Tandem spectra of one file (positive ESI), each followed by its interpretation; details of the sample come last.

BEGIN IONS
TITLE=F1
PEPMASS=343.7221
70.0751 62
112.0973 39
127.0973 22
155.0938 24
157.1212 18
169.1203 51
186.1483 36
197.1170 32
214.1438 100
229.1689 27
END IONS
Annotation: No confident match or formula. RT 3.3 min.

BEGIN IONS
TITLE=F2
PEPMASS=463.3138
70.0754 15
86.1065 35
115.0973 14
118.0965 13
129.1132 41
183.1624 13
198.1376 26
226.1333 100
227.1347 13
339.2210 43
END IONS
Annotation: Low-mass fragments fit 118.0965 C4H12N3O+. RT 3.4 min.

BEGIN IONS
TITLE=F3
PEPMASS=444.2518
70.0723 17
86.1029 11
130.0558 20
147.0821 62 C10H11O+
173.1342 29 C13H17+
213.0931 10 C14H13O2+
227.1090 13 C15H15O2+
230.1192 28 C14H16NO2+
244.1352 100 C15H18NO2+
245.1382 14
END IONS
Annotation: C19H34N5O7+; most likely C19H33N5O7 as [M+H]+. No structure assigned. This scan alone may not settle the call. RT 2.0 min.
Structure candidates for C19H33N5O7 [M+H]+, most likely first: CCC(C)C(NC(=O)C(N)CO)C(=O)N1CCCC1C(=O)NC(CCC(N)=O)C(=O)O (in silico) 8% | CC(C)CC(NC(=O)C(N)CO)C(=O)N1CCCC1C(=O)NC(CCC(N)=O)C(=O)O (in silico) 4% | not listed 88%

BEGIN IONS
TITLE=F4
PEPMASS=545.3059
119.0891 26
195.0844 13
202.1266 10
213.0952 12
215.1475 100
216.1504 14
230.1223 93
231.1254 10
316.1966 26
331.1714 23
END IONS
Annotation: Formula candidates: C30H45N2O5S+ 0.23. RT 2.5 min.

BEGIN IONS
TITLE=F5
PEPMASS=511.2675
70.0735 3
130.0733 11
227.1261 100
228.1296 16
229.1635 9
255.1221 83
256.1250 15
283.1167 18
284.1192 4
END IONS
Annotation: Not annotated. RT 4.1 min.

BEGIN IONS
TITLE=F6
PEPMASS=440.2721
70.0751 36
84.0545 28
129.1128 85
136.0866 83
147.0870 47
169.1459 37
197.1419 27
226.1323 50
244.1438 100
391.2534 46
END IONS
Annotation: No confident match or formula. RT 3.1 min.

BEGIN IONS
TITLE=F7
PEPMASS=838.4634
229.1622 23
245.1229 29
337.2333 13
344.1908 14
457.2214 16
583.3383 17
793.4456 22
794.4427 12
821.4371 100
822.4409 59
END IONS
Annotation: Mass differences fit NH3 to 821.4371, CH3NO to 793.4456. RT 4.2 min.

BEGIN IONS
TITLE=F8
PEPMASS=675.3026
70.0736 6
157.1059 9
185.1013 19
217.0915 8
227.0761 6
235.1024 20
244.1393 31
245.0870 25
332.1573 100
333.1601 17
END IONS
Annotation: Formula candidates: C37H47N4O4S2+ 0.12. RT 2.6 min.

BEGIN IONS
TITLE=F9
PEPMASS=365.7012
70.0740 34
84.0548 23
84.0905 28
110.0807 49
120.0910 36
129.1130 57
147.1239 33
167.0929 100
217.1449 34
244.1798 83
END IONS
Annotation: Low-mass fragments fit 147.1239 C5H15N4O+. RT 3.0 min.

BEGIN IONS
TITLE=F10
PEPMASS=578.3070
185.1026 27 C7H13N4O2+
217.1306 43 C8H17N4O3+
229.1664 100 C10H21N4O2+
312.2054 22
314.1850 59
314.6659 23
332.1421 24
350.1526 23
376.2055 31
514.3063 24
END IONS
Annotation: Best ion formula, uncertain: C24H44N5O11+. This ion alone may not settle the call. RT 2.8 min.

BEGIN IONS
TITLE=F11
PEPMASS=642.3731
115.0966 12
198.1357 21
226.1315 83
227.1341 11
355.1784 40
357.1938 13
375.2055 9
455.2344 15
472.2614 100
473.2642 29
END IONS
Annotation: Low-mass fragments fit 115.0966 C4H11N4+. RT 3.0 min.

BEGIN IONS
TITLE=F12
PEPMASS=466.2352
110.0775 10
241.1209 13
308.1650 11 C20H22NO2+
338.1719 49
339.1232 14 C20H19O5+
421.2126 25 C25H29N2O4+
422.2146 13
449.2049 16 C26H29N2O5+
464.2543 10
466.2347 100 precursor
END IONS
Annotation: Best ion formula, uncertain: C26H32N3O5+. RT 2.1 min.

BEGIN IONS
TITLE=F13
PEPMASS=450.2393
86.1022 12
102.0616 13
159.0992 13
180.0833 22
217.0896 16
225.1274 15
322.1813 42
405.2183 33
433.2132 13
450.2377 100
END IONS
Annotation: Formula candidates: C23H36N3O4S+ 0.10. Mass differences fit NH3 to 433.2132, CH3NO to 405.2183. RT 2.1 min.

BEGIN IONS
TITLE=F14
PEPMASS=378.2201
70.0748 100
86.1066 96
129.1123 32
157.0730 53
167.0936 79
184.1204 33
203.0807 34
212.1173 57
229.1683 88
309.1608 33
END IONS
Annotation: Low-mass fragments fit 129.1123 C5H13N4+. RT 3.3 min.

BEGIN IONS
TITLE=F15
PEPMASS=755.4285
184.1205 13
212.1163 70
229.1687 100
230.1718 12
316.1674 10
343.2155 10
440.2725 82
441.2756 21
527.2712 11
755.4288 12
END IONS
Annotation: No annotation. RT 3.2 min.

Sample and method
Species: Staphylococcus aureus
Mass spectrometer: maXis
Preparation in this study: Untargeted reversed-phase C18 HRLC-MS/MS on a maXis instrument.
Sample metadata: medium: RPMI; method: RP-C18 untargeted LC-MS/MS, maXis
Title: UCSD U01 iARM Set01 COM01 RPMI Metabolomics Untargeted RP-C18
